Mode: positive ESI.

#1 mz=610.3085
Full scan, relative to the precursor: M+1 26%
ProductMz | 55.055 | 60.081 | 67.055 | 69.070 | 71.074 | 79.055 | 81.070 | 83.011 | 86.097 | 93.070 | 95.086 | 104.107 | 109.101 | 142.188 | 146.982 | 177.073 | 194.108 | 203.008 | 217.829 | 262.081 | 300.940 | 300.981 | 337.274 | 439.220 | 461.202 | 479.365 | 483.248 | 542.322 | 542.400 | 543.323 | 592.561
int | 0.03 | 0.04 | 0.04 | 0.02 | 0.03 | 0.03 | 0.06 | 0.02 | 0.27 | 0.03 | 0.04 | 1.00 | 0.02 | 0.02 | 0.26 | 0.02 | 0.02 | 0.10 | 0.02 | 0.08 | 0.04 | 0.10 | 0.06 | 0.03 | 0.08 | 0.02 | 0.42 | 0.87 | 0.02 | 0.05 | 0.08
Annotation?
Low-mass fragments fit 104.107 C5H14NO+, 86.097 C5H12N+, 81.070 C6H9+. Commonly read as 104.107 (choline), 86.097 (leucine or isoleucine immonium), though other structures fit. Elutes at 9.3 min. Energy setting: 40.

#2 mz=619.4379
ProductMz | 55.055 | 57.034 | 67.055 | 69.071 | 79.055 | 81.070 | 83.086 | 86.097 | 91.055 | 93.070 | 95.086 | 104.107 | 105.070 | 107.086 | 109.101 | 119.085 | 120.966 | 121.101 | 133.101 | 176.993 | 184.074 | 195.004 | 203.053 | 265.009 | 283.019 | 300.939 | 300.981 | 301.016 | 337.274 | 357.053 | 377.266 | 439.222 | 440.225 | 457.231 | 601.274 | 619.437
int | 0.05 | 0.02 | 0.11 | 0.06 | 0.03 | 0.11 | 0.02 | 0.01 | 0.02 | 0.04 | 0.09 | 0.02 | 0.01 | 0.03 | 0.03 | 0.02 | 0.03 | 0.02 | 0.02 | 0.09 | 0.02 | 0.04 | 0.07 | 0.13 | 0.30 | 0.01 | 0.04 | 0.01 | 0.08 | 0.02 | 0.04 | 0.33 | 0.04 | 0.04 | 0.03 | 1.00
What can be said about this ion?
Low-mass fragments fit 121.101 C9H13+, 119.085 C9H11+, 109.101 C8H13+, 107.086 C8H11+, 104.107 C5H14NO+, 95.086 C7H11+, 93.070 C7H9+, 83.086 C6H11+, 81.070 C6H9+, 79.055 C6H7+, 69.071 C5H9+, 67.055 C5H7+, 57.034 C3H5O+, 55.055 C4H7+. The spectrum may be mixed. Elutes at 9.3 min. Energy setting: 40.

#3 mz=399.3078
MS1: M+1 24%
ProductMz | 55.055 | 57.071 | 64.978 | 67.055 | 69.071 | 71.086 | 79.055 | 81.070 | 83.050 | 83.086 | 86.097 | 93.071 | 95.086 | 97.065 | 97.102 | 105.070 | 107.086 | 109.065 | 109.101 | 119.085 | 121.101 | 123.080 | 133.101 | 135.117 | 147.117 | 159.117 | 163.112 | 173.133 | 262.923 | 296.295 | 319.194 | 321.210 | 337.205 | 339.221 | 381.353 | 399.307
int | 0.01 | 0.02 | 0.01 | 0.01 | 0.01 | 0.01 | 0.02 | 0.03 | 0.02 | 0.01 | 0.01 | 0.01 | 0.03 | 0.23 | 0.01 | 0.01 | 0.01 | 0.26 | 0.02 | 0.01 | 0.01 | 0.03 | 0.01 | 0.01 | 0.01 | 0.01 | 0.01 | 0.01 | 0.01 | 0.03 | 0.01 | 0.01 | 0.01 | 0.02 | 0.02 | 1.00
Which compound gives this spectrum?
Tentative composition C27H41O2+. The selected precursor is its M+2 isotope peak. Elutes at 9.3 min. Energy setting: 40.

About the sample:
Sample origin: Triticum aestivum
MS platform: Thermo Q Exactive HF-X Orbitrap
Strain: Zhengmai 7698
Method: positive polarity, C18
Extract: 80% methanol
Material: grain
Sample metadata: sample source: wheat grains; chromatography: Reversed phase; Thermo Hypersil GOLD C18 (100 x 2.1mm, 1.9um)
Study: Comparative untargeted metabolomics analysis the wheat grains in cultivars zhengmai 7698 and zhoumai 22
